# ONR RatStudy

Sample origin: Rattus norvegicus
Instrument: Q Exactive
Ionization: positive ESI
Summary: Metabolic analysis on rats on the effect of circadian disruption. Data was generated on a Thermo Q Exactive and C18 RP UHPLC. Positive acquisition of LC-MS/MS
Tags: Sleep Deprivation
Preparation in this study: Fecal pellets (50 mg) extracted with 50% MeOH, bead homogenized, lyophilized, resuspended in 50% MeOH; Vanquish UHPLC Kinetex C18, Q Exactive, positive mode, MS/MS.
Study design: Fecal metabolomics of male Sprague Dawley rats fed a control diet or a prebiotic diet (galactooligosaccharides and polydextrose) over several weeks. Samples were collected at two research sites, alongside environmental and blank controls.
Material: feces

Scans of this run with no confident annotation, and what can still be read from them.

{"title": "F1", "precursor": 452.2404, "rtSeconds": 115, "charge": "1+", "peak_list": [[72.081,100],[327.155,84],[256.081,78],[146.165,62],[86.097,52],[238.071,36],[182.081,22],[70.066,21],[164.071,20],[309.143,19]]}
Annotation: By mass alone: 146.165 C7H20N3+, 86.097 C5H12N+, 72.081 C4H10N+, 70.066 C4H8N+. Possible markers: 86.097 (leucine or isoleucine immonium), 70.066 (proline immonium).

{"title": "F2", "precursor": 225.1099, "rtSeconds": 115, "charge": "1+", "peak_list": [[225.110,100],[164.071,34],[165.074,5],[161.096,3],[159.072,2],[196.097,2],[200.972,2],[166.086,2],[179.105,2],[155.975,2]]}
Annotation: Composition C10H18NaO4+; not identified further. Another ion of the same compound would help confirm this.

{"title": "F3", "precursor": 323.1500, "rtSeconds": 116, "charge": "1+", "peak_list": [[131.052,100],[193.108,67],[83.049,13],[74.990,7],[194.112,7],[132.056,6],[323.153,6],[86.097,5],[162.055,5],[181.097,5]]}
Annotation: By mass alone: 86.097 C5H12N+, 83.049 C5H7O+.

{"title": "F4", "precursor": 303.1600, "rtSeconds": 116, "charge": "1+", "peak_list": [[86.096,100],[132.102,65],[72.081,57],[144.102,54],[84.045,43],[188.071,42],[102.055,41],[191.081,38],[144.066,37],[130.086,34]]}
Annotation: By mass alone: 102.055 C4H8NO2+, 86.096 C5H12N+, 84.045 C4H6NO+, 72.081 C4H10N+. Possible markers: 86.096 (leucine or isoleucine immonium), 84.045 (glutamate or glutamine fragment).

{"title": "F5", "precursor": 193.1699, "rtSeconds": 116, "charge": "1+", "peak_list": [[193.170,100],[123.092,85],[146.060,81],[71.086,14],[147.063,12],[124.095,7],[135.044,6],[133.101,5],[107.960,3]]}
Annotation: Tentative composition C12H21N2+. Estimated probability 0.88.
Peaks:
71.086 C5H11+ (loss of C7H10N2)
123.092 C7H11N2+ (loss of C5H10)
193.170 precursor

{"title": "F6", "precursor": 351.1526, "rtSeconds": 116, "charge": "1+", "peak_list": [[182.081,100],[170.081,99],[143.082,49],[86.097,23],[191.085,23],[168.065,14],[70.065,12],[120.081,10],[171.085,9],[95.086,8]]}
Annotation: Tentative composition C15H24N2NaO6+. Another ion of the same compound would help confirm this. Estimated probability 0.74.
Peaks:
70.065 C4H8N+
86.097 C5H12N+
95.086 C7H11+
120.081 C8H10N+
143.082 C6H11N2O2+
168.065 C8H10NO3+ (loss of C7H14NNaO3)
170.081 C8H12NO3+ (loss of C7H12NNaO3)
182.081 C9H12NO3+ (loss of C6H12NNaO3)
191.085 C15H11+ (loss of H13N2NaO6)

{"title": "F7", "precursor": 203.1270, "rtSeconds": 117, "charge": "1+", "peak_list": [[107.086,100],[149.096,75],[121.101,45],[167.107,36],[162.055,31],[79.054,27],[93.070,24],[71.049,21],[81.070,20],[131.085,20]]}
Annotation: Losses from the precursor: 2 H2O to 167.107, 3 H2O to 149.096. By mass alone: 81.070 C6H9+, 71.049 C4H7O+.

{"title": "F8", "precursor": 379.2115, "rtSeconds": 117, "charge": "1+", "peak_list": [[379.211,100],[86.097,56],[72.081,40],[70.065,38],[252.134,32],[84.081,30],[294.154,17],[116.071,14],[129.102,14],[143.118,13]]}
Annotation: By mass alone: 129.102 C6H13N2O+, 116.071 C5H10NO2+, 86.097 C5H12N+, 84.081 C5H10N+, 72.081 C4H10N+, 70.065 C4H8N+. Possible markers: 86.097 (leucine or isoleucine immonium), 84.081 (lysine or pipecolate immonium), 70.065 (proline immonium).

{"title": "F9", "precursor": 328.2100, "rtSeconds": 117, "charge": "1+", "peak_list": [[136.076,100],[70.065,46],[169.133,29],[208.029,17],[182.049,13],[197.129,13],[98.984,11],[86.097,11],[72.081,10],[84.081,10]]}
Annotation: By mass alone: 86.097 C5H12N+, 84.081 C5H10N+, 72.081 C4H10N+, 70.065 C4H8N+. Possible markers: 70.065 (proline immonium). Tentative formulas, best first: C17H30NO5+ (63% of fragment height).

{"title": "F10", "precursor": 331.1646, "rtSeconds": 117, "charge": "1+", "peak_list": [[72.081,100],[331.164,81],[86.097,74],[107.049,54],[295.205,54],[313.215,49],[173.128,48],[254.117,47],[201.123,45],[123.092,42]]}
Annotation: Tentative composition C18H23N2O4+. A better scan would help confirm this. Estimated probability 0.79.
Peaks:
72.081 C4H10N+
86.097 C5H12N+
107.049 C7H7O+
123.092 C7H11N2+
173.128 C8H17N2O2+ (loss of C10H6O2)
201.123 C9H17N2O3+ (loss of C9H6O)
254.117 C16H16NO2+ (loss of C2H7NO2)
331.164 precursor

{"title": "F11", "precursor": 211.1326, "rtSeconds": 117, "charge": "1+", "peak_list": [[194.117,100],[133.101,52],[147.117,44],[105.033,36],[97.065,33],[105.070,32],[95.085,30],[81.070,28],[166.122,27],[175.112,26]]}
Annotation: Losses from the precursor: 2 H2O to 175.112, CH2O2 + H2O to 147.117. By mass alone: 147.117 C11H15+, 105.070 C8H9+, 95.085 C7H11+, 81.070 C6H9+.

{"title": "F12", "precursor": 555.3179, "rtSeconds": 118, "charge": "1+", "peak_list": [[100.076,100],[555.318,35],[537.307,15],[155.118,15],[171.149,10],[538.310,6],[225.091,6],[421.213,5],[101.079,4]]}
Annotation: Tentative composition C30H43N4O6+. A better scan would help confirm this. Estimated probability 0.69.
Peaks:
100.076 C5H10NO+
155.118 C8H15N2O+
171.149 C9H19N2O+
225.091 C15H13O2+
421.213 C25H29N2O4+ (loss of C5H14N2O2)
537.307 C30H41N4O5+ (loss of H2O)
555.318 precursor

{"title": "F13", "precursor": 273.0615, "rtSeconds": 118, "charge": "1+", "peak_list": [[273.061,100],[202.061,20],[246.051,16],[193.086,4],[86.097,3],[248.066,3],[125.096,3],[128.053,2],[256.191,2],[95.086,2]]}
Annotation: Tentative composition C12H9N4O4+. A better scan would help confirm this. Estimated probability 0.71.
Peaks:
202.061 C10H8N3O2+ (loss of C2HNO2)
246.051 C11H8N3O4+ (loss of HCN)
273.061 precursor

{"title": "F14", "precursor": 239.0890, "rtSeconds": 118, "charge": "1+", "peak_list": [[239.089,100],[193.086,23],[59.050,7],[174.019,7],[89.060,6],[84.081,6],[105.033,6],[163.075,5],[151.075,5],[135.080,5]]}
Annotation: By mass alone: 89.060 C4H9O2+, 84.081 C5H10N+, 59.050 C3H7O+. Possible markers: 89.060 (polyethylene glycol unit), 84.081 (lysine or pipecolate immonium).

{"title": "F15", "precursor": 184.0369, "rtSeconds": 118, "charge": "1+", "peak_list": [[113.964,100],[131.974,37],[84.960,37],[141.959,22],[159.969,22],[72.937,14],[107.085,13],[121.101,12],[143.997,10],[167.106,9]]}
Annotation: Likely inorganic or metal-containing ion. Estimated probability 0.80.

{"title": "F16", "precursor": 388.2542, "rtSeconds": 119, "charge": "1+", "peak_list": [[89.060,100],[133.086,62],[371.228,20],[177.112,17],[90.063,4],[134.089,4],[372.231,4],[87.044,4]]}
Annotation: Likely Octaethylene glycol, OCCOCCOCCOCCOCCOCCOCCOCCO (C16H34O9, [M+NH4]+). Class: Organooxygen compounds. Estimated probability 0.90.
Peaks:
89.060 C4H9O2+ (*CCOCCO)
177.112 C8H17O4+ (*CCOCCOCCOCCO)
371.228 C16H35O9+ (loss of NH3)
Structure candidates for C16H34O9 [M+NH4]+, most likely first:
90% Octaethylene glycol, OCCOCCOCCOCCOCCOCCOCCOCCO
10% something else

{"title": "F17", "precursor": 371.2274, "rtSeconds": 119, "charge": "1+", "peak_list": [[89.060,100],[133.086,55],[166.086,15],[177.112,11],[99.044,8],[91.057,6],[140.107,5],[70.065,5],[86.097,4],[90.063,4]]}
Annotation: [M+H]+ of C16H34O9; best candidate, uncertain: Octaethylene glycol, OCCOCCOCCOCCOCCOCCOCCOCCO. Another ion of the same compound would help confirm this. Estimated probability 0.51.
Peaks:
89.060 C4H9O2+
99.044 C5H7O2+
177.112 C8H17O4+ (loss of C8H18O5)

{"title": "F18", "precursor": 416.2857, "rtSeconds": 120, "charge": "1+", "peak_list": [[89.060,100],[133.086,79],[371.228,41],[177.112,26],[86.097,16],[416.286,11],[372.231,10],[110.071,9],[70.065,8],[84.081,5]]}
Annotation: C18H42NO9+; most likely C18H38O9 as [M+NH4]+. No structure assigned. Class: Organooxygen compounds. Estimated probability 0.83.
Peaks:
89.060 C4H9O2+
177.112 C8H17O4+
371.228 C16H35O9+ (loss of C2H7N)
416.286 precursor
Structure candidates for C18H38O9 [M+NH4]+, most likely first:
41% 3,6,9,12,15,18,21,24-octaoxahexacosan-1-ol, CCOCCOCCOCCOCCOCCOCCOCCOCCO
59% something else

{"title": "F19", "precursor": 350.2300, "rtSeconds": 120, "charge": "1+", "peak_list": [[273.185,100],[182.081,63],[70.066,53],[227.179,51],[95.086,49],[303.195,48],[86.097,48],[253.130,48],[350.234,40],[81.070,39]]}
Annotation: Tentative composition C20H32NO4+. Estimated probability 0.78.
Peaks:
70.066 C4H8N+
81.070 C6H9+
86.097 C5H12N+
95.086 C7H11+
182.081 C9H12NO3+ (loss of C11H20O)
227.179 C17H23+ (loss of C3H9NO4)
253.130 C13H19NO4+•
273.185 C18H25O2+ (loss of C2H7NO2)
303.195 C19H27O3+ (loss of CH5NO)
350.234 precursor

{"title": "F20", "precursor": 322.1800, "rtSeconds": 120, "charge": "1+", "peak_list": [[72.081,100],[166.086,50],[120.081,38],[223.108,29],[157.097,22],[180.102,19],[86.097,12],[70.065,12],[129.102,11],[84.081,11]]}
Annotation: By mass alone: 120.081 C8H10N+, 86.097 C5H12N+, 84.081 C5H10N+, 72.081 C4H10N+, 70.065 C4H8N+. Possible markers: 120.081 (phenylalanine immonium). Tentative formulas, best first: C21H24NO2+ (75% of fragment height); C13H28N3O4S+ (89% of fragment height).

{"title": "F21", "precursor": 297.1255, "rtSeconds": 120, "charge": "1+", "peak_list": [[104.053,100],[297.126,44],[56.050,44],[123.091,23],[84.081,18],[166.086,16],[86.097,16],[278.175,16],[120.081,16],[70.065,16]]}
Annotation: Likely H-Met-Phe-OH, CSCCC(N)C(=O)NC(Cc1ccccc1)C(=O)O or a close isomer (C14H20N2O3S, [M+H]+). Estimated probability 0.87.
Peaks:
56.050 C3H6N+
70.065 C4H8N+
84.081 C5H10N+
86.097 C5H12N+
104.053 C4H10NS+ (loss of C10H11NO3)
120.081 C8H10N+ (loss of C6H11NO3S)
123.091 C7H11N2+ (loss of C7H10O3S)
166.086 C9H12NO2+ (loss of C5H9NOS)
297.126 precursor
Structure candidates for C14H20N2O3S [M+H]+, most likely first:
87% H-Met-Phe-OH, CSCCC(N)C(=O)NC(Cc1ccccc1)C(=O)O
13% something else

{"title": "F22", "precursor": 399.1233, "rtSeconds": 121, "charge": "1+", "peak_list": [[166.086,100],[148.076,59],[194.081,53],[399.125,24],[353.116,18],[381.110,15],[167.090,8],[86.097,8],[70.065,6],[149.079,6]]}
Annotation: Losses from the precursor: CH2O2 to 353.116. By mass alone: 86.097 C5H12N+, 70.065 C4H8N+. Tentative formulas, best first: C17H23N2O7S+ (87% of fragment height).

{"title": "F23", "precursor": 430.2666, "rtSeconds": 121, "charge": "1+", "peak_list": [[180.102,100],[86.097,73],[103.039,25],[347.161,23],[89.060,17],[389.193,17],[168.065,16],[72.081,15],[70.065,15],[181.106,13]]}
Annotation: Tentative composition C19H36N5O6+. A better scan would help confirm this. Estimated probability 0.75.
Peaks:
70.065 C4H8N+
72.081 C4H10N+
86.097 C5H12N+
89.060 C4H9O2+
103.039 C4H7O3+
168.065 C8H10NO3+
180.102 C10H14NO2+

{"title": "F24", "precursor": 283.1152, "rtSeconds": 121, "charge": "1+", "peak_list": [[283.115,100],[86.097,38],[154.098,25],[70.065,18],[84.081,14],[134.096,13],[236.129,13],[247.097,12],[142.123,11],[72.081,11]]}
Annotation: By mass alone: 134.096 C9H12N+, 86.097 C5H12N+, 84.081 C5H10N+, 72.081 C4H10N+, 70.065 C4H8N+. Possible markers: 86.097 (leucine or isoleucine immonium), 84.081 (lysine or pipecolate immonium), 70.065 (proline immonium).

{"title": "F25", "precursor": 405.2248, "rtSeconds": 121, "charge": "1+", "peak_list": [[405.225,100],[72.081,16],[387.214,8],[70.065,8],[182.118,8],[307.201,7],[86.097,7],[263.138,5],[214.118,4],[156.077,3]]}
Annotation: Losses from the precursor: H2O to 387.214. By mass alone: 86.097 C5H12N+, 72.081 C4H10N+, 70.065 C4H8N+. Possible markers: 86.097 (leucine or isoleucine immonium), 70.065 (proline immonium).

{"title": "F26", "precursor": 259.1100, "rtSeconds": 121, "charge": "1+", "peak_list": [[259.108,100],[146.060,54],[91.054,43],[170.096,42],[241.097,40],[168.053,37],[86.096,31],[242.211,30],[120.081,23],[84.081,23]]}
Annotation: By mass alone: 120.081 C8H10N+, 91.054 C7H7+, 86.096 C5H12N+, 84.081 C5H10N+. Possible markers: 120.081 (phenylalanine immonium), 91.054 (benzyl or tropylium), 86.096 (leucine or isoleucine immonium).

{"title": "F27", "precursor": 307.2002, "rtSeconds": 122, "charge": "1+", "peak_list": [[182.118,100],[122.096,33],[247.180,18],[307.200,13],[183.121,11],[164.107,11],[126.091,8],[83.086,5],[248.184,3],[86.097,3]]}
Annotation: Tentative composition C17H27N2O3+. Estimated probability 0.51.
Peaks:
83.086 C6H11+
122.096 C8H12N+ (loss of C9H15NO3)
126.091 C7H12NO+ (loss of C10H15NO2)
164.107 C10H14NO+ (loss of C7H13NO2)
182.118 C10H16NO2+ (loss of C7H11NO)
247.180 C15H23N2O+ (loss of C2H4O2)
307.200 precursor

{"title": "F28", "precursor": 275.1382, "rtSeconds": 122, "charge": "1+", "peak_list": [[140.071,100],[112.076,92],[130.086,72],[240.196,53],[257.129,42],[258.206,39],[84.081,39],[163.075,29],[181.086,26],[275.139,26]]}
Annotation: Losses from the precursor: H2O to 257.129. Tentative formulas, best first: C15H19N2O3+ (69% of fragment height). Top candidate: [M+H]+ of C15H18N2O3. If C15H19N2O3+: assigned ions: 257.129 C15H17N2O2+, 181.086 C10H13O3+, 163.075 C10H11O2+, 140.071 C7H10NO2+, 130.086 C6H12NO2+, 112.076 C6H10NO+, 84.081 C5H10N+.

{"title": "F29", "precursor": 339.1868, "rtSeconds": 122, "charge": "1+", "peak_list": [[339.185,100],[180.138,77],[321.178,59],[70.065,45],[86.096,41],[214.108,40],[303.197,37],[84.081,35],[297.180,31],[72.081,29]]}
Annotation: By mass alone: 86.096 C5H12N+, 84.081 C5H10N+, 72.081 C4H10N+, 70.065 C4H8N+. Possible markers: 86.096 (leucine or isoleucine immonium), 84.081 (lysine or pipecolate immonium), 70.065 (proline immonium). Tentative formulas, best first: C12H27N4O7+ (71% of fragment height).

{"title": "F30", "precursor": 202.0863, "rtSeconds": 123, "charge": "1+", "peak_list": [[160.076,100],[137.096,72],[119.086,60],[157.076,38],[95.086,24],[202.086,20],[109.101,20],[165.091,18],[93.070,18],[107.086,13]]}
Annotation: Tentative composition C12H12NO2+.
